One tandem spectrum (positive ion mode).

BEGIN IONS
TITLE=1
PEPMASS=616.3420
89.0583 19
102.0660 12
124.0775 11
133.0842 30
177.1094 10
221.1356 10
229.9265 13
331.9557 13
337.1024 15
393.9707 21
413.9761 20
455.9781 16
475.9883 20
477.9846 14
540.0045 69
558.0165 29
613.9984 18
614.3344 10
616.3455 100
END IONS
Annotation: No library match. Formula: undetermined. Small ions: 124.0775 C7H10NO+, 89.0583 C4H9O2+. Elutes at 4.3 min.

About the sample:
Species: Homo sapiens
Acquired on: maXis
Preparation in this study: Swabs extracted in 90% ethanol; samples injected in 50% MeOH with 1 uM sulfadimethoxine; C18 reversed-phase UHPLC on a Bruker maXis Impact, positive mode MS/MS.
Material: vaginal swab
Treatment: before probiotic supplement
Method: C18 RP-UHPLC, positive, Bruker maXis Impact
Clinical group: pregnant
Study: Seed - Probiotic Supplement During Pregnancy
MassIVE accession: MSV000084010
